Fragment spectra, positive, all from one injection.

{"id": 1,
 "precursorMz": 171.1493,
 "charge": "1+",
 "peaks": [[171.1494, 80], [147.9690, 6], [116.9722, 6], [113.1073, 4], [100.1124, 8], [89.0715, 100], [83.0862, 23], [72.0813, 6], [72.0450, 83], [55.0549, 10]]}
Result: Ion C9H19N2O+, likely [M+H]+ of C9H18N2O; structure open. Confidence 0.89. Eluted at 14.4 min.
Fragment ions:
  55.0549: C4H7+
  72.0450: C3H6NO+
  72.0813: C4H10N+
  83.0862: C6H11+
  89.0715: C3H9N2O+
  100.1124: C6H14N+
  113.1073: C6H13N2+
  171.1494: C9H19N2O+ precursor
Chance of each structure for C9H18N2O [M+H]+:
  3-Cyclohexyl-1,1-dimethylurea, CN(C)C(=O)NC1CCCCC1 (15%)
  not listed (85%)

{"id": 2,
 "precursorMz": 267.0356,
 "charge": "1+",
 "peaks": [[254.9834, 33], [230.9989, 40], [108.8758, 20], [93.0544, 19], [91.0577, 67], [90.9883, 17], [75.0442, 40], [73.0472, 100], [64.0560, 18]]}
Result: Likely metal adduct ion. Confidence 0.97. Eluted at 14.4 min.

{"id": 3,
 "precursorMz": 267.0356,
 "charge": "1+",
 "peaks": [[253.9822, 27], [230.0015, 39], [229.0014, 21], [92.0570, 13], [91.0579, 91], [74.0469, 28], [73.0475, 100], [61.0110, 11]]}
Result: Likely metal adduct ion. This scan alone may not settle the call. Confidence 0.95. Eluted at 14.4 min.

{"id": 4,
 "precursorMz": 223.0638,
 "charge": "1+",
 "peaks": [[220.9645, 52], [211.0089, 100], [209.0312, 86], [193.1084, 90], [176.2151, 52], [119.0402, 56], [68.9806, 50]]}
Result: Likely inorganic or metal-containing ion. This scan alone may not settle the call. Confidence 0.78. Eluted at 14.4 min.

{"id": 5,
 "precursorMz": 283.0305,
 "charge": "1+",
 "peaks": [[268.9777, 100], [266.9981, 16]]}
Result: Likely inorganic or metal-containing ion. Confidence 0.80. Eluted at 14.4 min.

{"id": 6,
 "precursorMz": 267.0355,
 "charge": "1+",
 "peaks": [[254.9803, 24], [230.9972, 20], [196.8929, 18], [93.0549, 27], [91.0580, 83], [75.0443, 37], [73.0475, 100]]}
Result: Likely metal adduct ion. Confidence 0.97. Eluted at 14.4 min.

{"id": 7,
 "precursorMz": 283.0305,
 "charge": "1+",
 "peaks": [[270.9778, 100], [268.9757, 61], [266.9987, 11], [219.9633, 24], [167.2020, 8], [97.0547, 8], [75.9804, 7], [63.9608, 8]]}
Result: Likely inorganic or metal-containing ion. Confidence 0.80. Eluted at 14.4 min.

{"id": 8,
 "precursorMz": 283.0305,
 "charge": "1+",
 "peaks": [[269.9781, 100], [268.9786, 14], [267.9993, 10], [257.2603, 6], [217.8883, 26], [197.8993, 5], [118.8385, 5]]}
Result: Likely inorganic or metal-containing ion. This scan alone may not settle the call. Confidence 0.78. Eluted at 14.4 min.

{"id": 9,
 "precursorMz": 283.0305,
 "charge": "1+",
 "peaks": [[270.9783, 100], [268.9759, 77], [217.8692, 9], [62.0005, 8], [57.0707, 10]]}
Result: Likely inorganic or metal-containing ion. Confidence 0.80. Eluted at 14.5 min.

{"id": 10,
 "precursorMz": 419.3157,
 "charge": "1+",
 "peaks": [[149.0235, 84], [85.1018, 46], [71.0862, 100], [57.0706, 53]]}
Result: Ion C26H43O4+, likely [M+H]+ of C26H42O4; structure open. Class: Benzene and substituted derivatives. Confidence 0.98. Eluted at 14.5 min.
Fragment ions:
  57.0706: C4H9+
  71.0862: C5H11+
  85.1018: C6H13+
  149.0235: C8H5O3+
Chance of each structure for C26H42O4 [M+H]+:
  Diisononyl phthalate, CC(C)CCCCCCOC(=O)c1ccccc1C(=O)OCCCCCCC(C)C (30%)
  Bis(3,5,5-trimethylhexyl) phthalate, CC(CCOC(=O)c1ccccc1C(=O)OCCC(C)CC(C)(C)C)CC(C)(C)C (5%)
  bis(2,4-dimethylheptyl) benzene-1,2-dicarboxylate, CCCC(C)CC(C)COC(=O)c1ccccc1C(=O)OCC(C)CC(C)CCC (3%)
  not listed (62%)

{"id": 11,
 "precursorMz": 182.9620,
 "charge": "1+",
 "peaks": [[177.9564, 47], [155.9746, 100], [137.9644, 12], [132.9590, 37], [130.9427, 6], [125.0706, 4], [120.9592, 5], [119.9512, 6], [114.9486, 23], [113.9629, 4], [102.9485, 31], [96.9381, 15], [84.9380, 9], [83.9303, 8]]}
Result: Likely inorganic or metal-containing ion. Confidence 0.80. Eluted at 14.5 min.

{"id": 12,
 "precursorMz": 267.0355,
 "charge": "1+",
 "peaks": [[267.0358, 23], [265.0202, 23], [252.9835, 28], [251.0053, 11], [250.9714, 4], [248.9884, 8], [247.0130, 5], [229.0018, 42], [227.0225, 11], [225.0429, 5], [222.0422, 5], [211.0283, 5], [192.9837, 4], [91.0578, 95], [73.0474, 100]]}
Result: Likely metal adduct ion. This scan alone may not settle the call. Confidence 0.95. Eluted at 14.5 min.

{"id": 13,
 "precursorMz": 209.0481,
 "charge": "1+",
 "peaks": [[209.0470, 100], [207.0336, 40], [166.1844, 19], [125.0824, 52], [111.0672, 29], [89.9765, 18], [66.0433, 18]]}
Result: Likely siloxane background ion. This scan alone may not settle the call. Confidence 0.93. Eluted at 14.5 min.

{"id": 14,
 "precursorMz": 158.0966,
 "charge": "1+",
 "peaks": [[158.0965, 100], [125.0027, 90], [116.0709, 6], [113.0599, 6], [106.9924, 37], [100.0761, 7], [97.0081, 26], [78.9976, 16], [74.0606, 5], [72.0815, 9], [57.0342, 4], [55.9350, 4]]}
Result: Ion formula C11H12N+; adduct and structure open. This scan alone may not settle the call. Much of the strong signal is not assigned to this ion. Eluted at 14.5 min.

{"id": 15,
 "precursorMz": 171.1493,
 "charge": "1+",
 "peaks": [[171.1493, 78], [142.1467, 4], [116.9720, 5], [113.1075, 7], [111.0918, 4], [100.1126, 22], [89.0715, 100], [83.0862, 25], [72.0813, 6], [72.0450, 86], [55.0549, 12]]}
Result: Ion C9H19N2O+, likely [M+H]+ of C9H18N2O; structure open. Confidence 0.88. Eluted at 14.5 min.
Fragment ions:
  55.0549: C4H7+
  72.0450: C3H6NO+
  72.0813: C4H10N+
  83.0862: C6H11+
  89.0715: C3H9N2O+
  100.1126: C6H14N+
  111.0918: C6H11N2+
  113.1075: C6H13N2+
  171.1493: C9H19N2O+ precursor
Chance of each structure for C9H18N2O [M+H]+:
  3-Cyclohexyl-1,1-dimethylurea, CN(C)C(=O)NC1CCCCC1 (15%)
  not listed (85%)

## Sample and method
Mass spectrometer: Q Exactive HF
Preparation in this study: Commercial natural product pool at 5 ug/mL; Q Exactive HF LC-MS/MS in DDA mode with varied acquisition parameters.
Method: DDA, monoisotopic selection off
Material: commercial natural products pool
Dose: 5 ug/mL
Project: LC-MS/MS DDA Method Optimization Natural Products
Keywords: Natural compounds, Parameters, DDA
